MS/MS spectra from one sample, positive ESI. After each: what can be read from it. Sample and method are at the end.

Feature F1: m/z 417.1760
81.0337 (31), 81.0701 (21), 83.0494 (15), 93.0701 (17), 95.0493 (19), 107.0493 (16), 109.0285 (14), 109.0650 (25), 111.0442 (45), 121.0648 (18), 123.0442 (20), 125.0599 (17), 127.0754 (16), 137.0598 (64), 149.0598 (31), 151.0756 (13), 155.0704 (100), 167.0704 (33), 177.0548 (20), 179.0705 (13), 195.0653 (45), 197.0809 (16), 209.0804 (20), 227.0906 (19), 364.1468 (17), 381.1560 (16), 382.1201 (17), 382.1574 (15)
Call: Precursor loses 2 H2O to 381.1560, C12H20O10 to 93.0701. Small ions: 167.0704 C9H11O3+, 155.0704 C8H11O3+, 151.0756 C9H11O2+, 137.0598 C8H9O2+, 127.0754 C7H11O2+, 125.0599 C7H9O2+, 123.0442 C7H7O2+, 121.0648 C8H9O+, 111.0442 C6H7O2+, 109.0650 C7H9O+, 109.0285 C6H5O2+, 107.0493 C7H7O+, 95.0493 C6H7O+, 93.0701 C7H9+, 83.0494 C5H7O+, 81.0701 C6H9+, 81.0337 C5H5O+. RT 4.3 min.

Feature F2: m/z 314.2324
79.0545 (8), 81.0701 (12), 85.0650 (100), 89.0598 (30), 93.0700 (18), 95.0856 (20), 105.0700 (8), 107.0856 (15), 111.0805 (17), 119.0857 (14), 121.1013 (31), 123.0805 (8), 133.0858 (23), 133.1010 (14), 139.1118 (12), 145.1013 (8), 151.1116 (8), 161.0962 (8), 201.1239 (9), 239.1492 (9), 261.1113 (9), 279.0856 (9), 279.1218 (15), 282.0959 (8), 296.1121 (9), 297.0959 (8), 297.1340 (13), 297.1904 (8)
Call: C17H32NO4+; most likely C17H28O4 as [M+NH4]+. No structure assigned. (p = 0.84). RT 3.5 min.
Fragment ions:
  m/z 161.0962 C11H13O+
  m/z 151.1116 C10H15O+
  m/z 145.1013 C11H13+
  m/z 139.1118 C9H15O+
  m/z 133.1010 C10H13+
  m/z 123.0805 C8H11O+
  m/z 121.1013 C9H13+
  m/z 119.0857 C9H11+
  m/z 111.0805 C7H11O+
  m/z 107.0856 C8H11+
  m/z 105.0700 C8H9+
  m/z 95.0856 C7H11+
  m/z 93.0700 C7H9+
  m/z 85.0650 C5H9O+
  m/z 81.0701 C6H9+
  m/z 79.0545 C6H7+

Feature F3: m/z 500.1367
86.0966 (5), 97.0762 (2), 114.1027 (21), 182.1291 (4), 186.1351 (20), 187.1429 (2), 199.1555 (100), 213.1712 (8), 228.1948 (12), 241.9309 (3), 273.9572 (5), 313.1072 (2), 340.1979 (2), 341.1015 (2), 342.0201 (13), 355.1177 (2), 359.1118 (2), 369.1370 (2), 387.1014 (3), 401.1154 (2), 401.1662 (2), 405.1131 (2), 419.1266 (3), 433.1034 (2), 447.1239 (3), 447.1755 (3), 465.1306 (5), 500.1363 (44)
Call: Small ions: 114.1027 C5H12N3+, 86.0966 C5H12N+. RT 4.4 min.

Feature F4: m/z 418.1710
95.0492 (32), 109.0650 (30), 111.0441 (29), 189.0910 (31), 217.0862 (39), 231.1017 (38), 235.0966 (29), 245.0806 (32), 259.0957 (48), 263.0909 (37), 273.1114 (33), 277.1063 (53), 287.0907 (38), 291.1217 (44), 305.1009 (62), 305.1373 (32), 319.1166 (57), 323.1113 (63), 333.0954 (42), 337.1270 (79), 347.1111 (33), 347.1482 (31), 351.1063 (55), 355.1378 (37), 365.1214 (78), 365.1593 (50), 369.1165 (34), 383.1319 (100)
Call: C18H28NO10+; most likely C18H24O10 as [M+NH4]+. No structure assigned. RT 4.6 min.

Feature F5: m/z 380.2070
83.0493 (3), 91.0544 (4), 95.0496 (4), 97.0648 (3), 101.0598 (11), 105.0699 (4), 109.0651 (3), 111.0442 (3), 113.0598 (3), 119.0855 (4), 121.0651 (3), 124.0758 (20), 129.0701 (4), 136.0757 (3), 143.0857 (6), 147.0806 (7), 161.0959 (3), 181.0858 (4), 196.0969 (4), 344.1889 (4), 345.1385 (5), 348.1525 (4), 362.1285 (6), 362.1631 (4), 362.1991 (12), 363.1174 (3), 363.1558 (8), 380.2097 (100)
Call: Small ions: 161.0959 C11H13O+, 143.0857 C11H11+, 136.0757 C8H10NO+, 129.0701 C10H9+, 124.0758 C7H10NO+, 121.0651 C8H9O+, 119.0855 C9H11+, 113.0598 C6H9O2+, 111.0442 C6H7O2+, 109.0651 C7H9O+, 105.0699 C8H9+, 101.0598 C5H9O2+, 97.0648 C6H9O+, 95.0496 C6H7O+, 91.0544 C7H7+, 83.0493 C5H7O+. Often a marker: 136.0757 (tyrosine immonium), 91.0544 (benzyl or tropylium); isomers are possible. RT 3.5 min.

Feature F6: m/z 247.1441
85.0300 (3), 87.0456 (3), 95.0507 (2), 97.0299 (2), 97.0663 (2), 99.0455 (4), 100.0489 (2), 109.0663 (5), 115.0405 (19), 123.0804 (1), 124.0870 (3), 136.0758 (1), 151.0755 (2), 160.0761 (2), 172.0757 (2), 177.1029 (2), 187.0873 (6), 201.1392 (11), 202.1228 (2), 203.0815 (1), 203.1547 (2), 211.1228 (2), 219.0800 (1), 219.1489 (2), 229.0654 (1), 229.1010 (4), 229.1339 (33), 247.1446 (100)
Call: Tentative composition C14H19N2O2+. A better scan would help confirm this. (p = 0.83). RT 3.3 min.
Fragment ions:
  m/z 247.1446 C14H19N2O2+ (precursor)
  m/z 229.1339 C14H17N2O+ (H2O lost)
  m/z 219.1489 C13H19N2O+ (CO lost)
  m/z 211.1228 C14H15N2+ (2 H2O lost)
  m/z 203.1547 C13H19N2+ (CO2 lost)
  m/z 203.0815 C11H11N2O2+ (C3H8 lost)
  m/z 202.1228 C13H16NO+ (CH3NO lost)
  m/z 201.1392 C13H17N2+ (CH2O2 lost)
  m/z 187.0873 C11H11N2O+ (C3H8O lost)
  m/z 177.1029 C10H13N2O+ (C4H6O lost)
  m/z 172.0757 C11H10NO+ (C3H9NO lost)
  m/z 160.0761 C10H10NO+ (C4H9NO lost)
  m/z 151.0755 C9H11O2+ (C5H8N2 lost)
  m/z 136.0758 C8H10NO+
  m/z 123.0804 C8H11O+

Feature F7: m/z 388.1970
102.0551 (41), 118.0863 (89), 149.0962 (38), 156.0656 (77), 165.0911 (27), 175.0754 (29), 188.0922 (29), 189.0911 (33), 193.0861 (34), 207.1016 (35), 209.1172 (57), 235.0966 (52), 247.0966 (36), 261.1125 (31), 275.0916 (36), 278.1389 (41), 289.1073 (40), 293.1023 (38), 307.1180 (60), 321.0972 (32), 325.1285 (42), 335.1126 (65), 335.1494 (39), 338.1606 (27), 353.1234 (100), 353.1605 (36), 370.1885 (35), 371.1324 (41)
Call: Tentative composition C18H30NO8+. (p = 0.66). RT 4.2 min.
Fragment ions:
  m/z 353.1605 C18H25O7+ (H2O + NH3 lost)
  m/z 338.1606 C17H24NO6+ (CH6O2 lost)
  m/z 335.1494 C18H23O6+ (2 H2O + NH3 lost)
  m/z 325.1285 C16H21O7+ (C2H9NO lost)
  m/z 307.1180 C16H19O6+ (C2H11NO2 lost)
  m/z 293.1023 C15H17O6+ (C3H13NO2 lost)
  m/z 289.1073 C16H17O5+ (C2H13NO3 lost)
  m/z 278.1389 C15H20NO4+
  m/z 275.0916 C15H15O5+
  m/z 261.1125 C15H17O4+
  m/z 209.1172 C12H17O3+
  m/z 207.1016 C12H15O3+
  m/z 193.0861 C11H13O3+
  m/z 189.0911 C12H13O2+
  m/z 188.0922 C8H14NO4+
  m/z 175.0754 C11H11O2+
  m/z 165.0911 C10H13O2+
  m/z 156.0656 C7H10NO3+
  m/z 149.0962 C10H13O+
  m/z 118.0863 C5H12NO2+
  m/z 102.0551 C4H8NO2+

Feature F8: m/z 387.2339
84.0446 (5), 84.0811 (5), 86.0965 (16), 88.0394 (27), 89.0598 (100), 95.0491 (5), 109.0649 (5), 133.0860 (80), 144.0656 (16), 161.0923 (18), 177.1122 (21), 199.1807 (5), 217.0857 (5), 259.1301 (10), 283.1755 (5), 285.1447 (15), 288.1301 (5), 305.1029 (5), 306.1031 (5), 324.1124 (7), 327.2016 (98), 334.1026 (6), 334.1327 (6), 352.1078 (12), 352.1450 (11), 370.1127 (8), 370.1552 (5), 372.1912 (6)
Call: C15H35N2O9+; most likely C15H31NO9 as [M+NH4]+. No structure assigned. (p = 0.80). RT 3.6 min.
Fragment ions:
  m/z 327.2016 C14H31O8+ (CH4N2O lost)
  m/z 288.1301 C9H22NO9+ (C6H13N lost)
  m/z 285.1447 C13H21N2O5+
  m/z 283.1755 C12H27O7+
  m/z 199.1807 C11H23N2O+
  m/z 177.1122 C8H17O4+
  m/z 161.0923 C6H13N2O3+
  m/z 144.0656 C6H10NO3+
  m/z 133.0860 C6H13O3+
  m/z 109.0649 C7H9O+
  m/z 95.0491 C6H7O+
  m/z 89.0598 C4H9O2+
  m/z 88.0394 C3H6NO2+
  m/z 86.0965 C5H12N+
  m/z 84.0811 C5H10N+
  m/z 84.0446 C4H6NO+
Candidates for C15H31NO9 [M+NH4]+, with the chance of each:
  NC(=O)OCCOCCOCCOCCOCCOCCOCCO (in silico), p=0.20
  not listed, p=0.80

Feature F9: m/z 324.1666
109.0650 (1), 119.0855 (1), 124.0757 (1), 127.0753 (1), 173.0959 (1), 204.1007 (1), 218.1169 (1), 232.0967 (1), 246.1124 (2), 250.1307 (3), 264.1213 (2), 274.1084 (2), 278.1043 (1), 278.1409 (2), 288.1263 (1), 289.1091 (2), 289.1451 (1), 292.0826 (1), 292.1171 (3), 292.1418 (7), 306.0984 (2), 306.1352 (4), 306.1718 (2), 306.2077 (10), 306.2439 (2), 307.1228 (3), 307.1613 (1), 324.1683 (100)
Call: Small ions: 127.0753 C7H11O2+, 124.0757 C7H10NO+, 119.0855 C9H11+, 109.0650 C7H9O+. RT 4.4 min.

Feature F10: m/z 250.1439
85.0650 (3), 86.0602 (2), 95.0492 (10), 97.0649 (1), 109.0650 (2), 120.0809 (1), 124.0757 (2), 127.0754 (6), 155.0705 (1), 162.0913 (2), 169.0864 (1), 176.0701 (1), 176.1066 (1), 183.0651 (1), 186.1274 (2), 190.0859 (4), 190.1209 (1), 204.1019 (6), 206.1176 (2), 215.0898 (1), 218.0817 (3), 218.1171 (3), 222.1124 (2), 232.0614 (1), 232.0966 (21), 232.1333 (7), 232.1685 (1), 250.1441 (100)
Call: The ion is C14H20NO3+. (p = 0.99). RT 3.2 min.
Fragment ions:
  m/z 250.1441 C14H20NO3+ (precursor)
  m/z 232.1333 C14H18NO2+ (H2O lost)
  m/z 222.1124 C12H16NO3+ (C2H4 lost)
  m/z 218.1171 C13H16NO2+ (CH4O lost)
  m/z 206.1176 C12H16NO2+ (C2H4O lost)
  m/z 204.1019 C12H14NO2+ (C2H6O lost)
  m/z 190.0859 C11H12NO2+ (C3H8O lost)
  m/z 186.1274 C13H16N+ (CH2O2 + H2O lost)
  m/z 176.1066 C11H14NO+ (C3H6O2 lost)
  m/z 176.0701 C10H10NO2+ (C4H10O lost)
  m/z 169.0864 C9H13O3+ (C5H7N lost)
  m/z 162.0913 C10H12NO+ (C4H8O2 lost)
  m/z 155.0705 C8H11O3+ (C6H9N lost)
  m/z 127.0754 C7H11O2+
  m/z 124.0757 C7H10NO+
  m/z 120.0809 C8H10N+
  m/z 109.0650 C7H9O+
  m/z 97.0649 C6H9O+
  m/z 95.0492 C6H7O+
  m/z 86.0602 C4H8NO+
  m/z 85.0650 C5H9O+

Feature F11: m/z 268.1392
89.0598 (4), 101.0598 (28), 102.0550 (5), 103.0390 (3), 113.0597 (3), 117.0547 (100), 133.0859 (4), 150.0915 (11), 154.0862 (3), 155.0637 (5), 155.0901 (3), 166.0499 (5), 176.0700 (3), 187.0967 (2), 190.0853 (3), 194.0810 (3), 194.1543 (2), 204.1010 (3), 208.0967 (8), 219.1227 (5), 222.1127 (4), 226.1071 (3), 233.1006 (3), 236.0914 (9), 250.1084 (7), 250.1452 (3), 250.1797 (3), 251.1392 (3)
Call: C10H22NO7+; most likely C10H18O7 as [M+NH4]+. No structure assigned. (p = 0.89). RT 4.2 min.
Fragment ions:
  m/z 166.0499 C8H8NO3+
  m/z 150.0915 C9H12NO+
  m/z 133.0859 C6H13O3+
  m/z 117.0547 C5H9O3+
  m/z 101.0598 C5H9O2+

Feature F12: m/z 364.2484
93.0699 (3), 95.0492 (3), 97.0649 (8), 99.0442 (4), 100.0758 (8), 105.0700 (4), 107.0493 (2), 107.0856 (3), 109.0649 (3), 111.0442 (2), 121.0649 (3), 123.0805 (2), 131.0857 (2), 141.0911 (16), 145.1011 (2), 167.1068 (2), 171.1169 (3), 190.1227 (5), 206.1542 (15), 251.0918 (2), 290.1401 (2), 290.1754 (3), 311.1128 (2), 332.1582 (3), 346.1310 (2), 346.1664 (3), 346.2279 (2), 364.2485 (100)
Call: C21H34NO4+; most likely C21H33NO4 as [M+H]+. No structure assigned. (p = 0.76). RT 4.4 min.
Fragment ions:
  m/z 364.2485 C21H34NO4+ (precursor)
  m/z 290.1754 C17H24NO3+ (C4H10O lost)
  m/z 206.1542 C13H20NO+
  m/z 190.1227 C12H16NO+
  m/z 171.1169 C13H15+
  m/z 167.1068 C10H15O2+
  m/z 145.1011 C11H13+
  m/z 141.0911 C8H13O2+
  m/z 131.0857 C10H11+
  m/z 123.0805 C8H11O+
  m/z 121.0649 C8H9O+
  m/z 111.0442 C6H7O2+
  m/z 109.0649 C7H9O+
  m/z 107.0856 C8H11+
  m/z 107.0493 C7H7O+
  m/z 105.0700 C8H9+
  m/z 100.0758 C5H10NO+
  m/z 99.0442 C5H7O2+
  m/z 97.0649 C6H9O+
  m/z 95.0492 C6H7O+
  m/z 93.0699 C7H9+

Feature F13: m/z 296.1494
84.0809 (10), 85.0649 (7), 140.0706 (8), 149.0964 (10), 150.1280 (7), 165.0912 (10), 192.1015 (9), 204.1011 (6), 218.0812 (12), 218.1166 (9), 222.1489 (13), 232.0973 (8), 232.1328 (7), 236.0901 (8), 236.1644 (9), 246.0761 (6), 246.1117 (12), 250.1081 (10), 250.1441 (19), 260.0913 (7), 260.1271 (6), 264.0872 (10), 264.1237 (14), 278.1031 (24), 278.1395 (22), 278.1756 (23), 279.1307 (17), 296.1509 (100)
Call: C15H22NO5+; most likely C15H21NO5 as [M+H]+. No structure assigned. (p = 0.83). RT 3.4 min.
Fragment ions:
  m/z 296.1509 C15H22NO5+ (precursor)
  m/z 278.1395 C15H20NO4+ (H2O lost)
  m/z 264.1237 C14H18NO4+ (CH4O lost)
  m/z 250.1441 C14H20NO3+ (CH2O2 lost)
  m/z 250.1081 C13H16NO4+ (C2H6O lost)
  m/z 246.1117 C14H16NO3+ (CH6O2 lost)
  m/z 232.1328 C14H18NO2+ (CH2O2 + H2O lost)
  m/z 232.0973 C13H14NO3+ (C2H8O2 lost)
  m/z 222.1489 C13H20NO2+ (C2H2O3 lost)
  m/z 218.0812 C12H12NO3+ (C3H10O2 lost)
  m/z 204.1011 C12H14NO2+ (C3H8O3 lost)
  m/z 192.1015 C11H14NO2+
  m/z 165.0912 C10H13O2+
  m/z 150.1280 C10H16N+
  m/z 149.0964 C10H13O+
  m/z 140.0706 C7H10NO2+
  m/z 85.0649 C5H9O+
  m/z 84.0809 C5H10N+

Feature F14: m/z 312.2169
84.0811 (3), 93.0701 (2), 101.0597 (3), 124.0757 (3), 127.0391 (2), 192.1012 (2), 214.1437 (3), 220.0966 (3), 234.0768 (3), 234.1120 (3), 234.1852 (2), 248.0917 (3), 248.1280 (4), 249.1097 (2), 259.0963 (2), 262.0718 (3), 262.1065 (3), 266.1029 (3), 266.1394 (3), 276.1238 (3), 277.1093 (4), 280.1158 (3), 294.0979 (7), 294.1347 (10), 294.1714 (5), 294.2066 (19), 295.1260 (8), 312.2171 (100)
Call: Tentative composition C17H30NO4+. RT 3.3 min.

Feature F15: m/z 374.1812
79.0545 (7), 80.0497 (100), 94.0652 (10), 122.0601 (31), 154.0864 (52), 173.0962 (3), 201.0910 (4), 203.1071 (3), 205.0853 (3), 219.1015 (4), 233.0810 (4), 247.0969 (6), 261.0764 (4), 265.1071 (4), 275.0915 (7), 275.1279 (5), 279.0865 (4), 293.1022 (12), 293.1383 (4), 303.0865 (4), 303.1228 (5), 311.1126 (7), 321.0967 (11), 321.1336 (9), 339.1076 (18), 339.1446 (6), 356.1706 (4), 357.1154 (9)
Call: The ion is C17H28NO8+. A better scan would help confirm this. (p = 0.94). RT 3.3 min.
Fragment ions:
  m/z 356.1706 C17H26NO7+ (H2O lost)
  m/z 339.1446 C17H23O7+ (H2O + NH3 lost)
  m/z 321.1336 C17H21O6+ (2 H2O + NH3 lost)
  m/z 311.1126 C15H19O7+ (C2H9NO lost)
  m/z 303.1228 C17H19O5+ (H9NO3 lost)
  m/z 293.1022 C15H17O6+ (C2H11NO2 lost)
  m/z 275.1279 C16H19O4+ (CH9NO4 lost)
  m/z 275.0915 C15H15O5+ (C2H13NO3 lost)
  m/z 265.1071 C14H17O5+
  m/z 247.0969 C14H15O4+
  m/z 154.0864 C8H12NO2+
  m/z 79.0545 C6H7+

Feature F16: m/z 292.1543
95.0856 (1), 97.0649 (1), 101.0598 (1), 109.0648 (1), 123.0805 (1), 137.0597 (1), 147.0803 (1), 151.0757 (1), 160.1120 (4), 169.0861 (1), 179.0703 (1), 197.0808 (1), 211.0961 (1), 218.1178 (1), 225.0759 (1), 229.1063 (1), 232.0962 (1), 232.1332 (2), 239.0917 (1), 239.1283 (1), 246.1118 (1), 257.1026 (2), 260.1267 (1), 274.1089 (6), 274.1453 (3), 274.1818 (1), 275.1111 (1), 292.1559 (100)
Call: Tentative composition C16H22NO4+. A better scan would help confirm this. (p = 0.83). RT 3.8 min.
Fragment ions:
  m/z 292.1559 C16H22NO4+ (precursor)
  m/z 246.1118 C14H16NO3+ (C2H6O lost)
  m/z 239.1283 C13H19O4+ (C3H3N lost)
  m/z 232.1332 C14H18NO2+ (C2H4O2 lost)
  m/z 232.0962 C13H14NO3+ (C3H8O lost)
  m/z 218.1178 C13H16NO2+ (C3H6O2 lost)
  m/z 211.0961 C11H15O4+ (C5H7N lost)
  m/z 197.0808 C10H13O4+ (C6H9N lost)
  m/z 179.0703 C10H11O3+
  m/z 169.0861 C9H13O3+
  m/z 160.1120 C11H14N+
  m/z 151.0757 C9H11O2+
  m/z 147.0803 C10H11O+
  m/z 137.0597 C8H9O2+
  m/z 123.0805 C8H11O+
  m/z 109.0648 C7H9O+
  m/z 101.0598 C5H9O2+
  m/z 97.0649 C6H9O+
  m/z 95.0856 C7H11+

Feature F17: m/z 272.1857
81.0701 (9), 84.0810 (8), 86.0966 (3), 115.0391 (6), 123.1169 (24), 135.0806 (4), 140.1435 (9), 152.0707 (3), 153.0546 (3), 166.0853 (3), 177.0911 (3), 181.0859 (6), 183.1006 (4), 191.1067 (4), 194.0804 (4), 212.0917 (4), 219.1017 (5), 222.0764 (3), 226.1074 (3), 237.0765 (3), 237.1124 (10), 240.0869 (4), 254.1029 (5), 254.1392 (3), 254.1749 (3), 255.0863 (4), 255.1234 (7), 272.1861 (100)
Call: C14H26NO4+; most likely C14H25NO4 as [M+H]+. No structure assigned. RT 3.5 min.

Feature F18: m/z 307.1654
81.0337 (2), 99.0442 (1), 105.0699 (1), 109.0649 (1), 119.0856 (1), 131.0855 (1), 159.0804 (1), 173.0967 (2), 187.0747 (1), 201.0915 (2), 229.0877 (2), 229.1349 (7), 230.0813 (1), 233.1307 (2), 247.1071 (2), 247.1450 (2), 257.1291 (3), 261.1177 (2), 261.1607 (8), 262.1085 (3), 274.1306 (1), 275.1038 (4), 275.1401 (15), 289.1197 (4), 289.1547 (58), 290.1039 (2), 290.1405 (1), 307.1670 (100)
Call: C16H23N2O4+; most likely C16H22N2O4 as [M+H]+. No structure assigned. (p = 0.74). RT 4.2 min.
Fragment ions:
  m/z 307.1670 C16H23N2O4+ (precursor)
  m/z 289.1547 C16H21N2O3+ (H2O lost)
  m/z 275.1401 C15H19N2O3+ (CH4O lost)
  m/z 262.1085 C14H16NO4+ (C2H7N lost)
  m/z 261.1607 C15H21N2O2+ (CH2O2 lost)
  m/z 257.1291 C15H17N2O2+ (CH6O2 lost)

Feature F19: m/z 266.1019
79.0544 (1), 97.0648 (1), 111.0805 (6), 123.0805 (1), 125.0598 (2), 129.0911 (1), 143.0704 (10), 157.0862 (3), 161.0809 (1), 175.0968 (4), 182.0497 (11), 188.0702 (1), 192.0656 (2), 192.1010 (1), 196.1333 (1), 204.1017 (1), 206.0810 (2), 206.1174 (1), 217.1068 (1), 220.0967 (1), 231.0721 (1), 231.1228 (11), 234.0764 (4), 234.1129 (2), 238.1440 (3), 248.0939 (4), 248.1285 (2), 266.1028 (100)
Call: Precursor loses CH4O to 234.0764, C2H4O2 to 206.0810, C2H2O3 to 192.1010. Small ions: 161.0809 C7H13O4+, 157.0862 C8H13O3+, 143.0704 C7H11O3+, 129.0911 C7H13O2+, 125.0598 C7H9O2+, 123.0805 C8H11O+, 111.0805 C7H11O+, 97.0648 C6H9O+, 79.0544 C6H7+. RT 4.8 min.

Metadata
MS platform: Q Exactive
Preparation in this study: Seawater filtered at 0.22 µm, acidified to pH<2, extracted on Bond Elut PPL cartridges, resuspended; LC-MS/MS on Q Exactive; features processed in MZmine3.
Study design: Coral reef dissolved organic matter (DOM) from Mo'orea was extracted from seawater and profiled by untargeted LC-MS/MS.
Run type: standard
Method: Q Exactive LC-MS/MS, PPL extract
Data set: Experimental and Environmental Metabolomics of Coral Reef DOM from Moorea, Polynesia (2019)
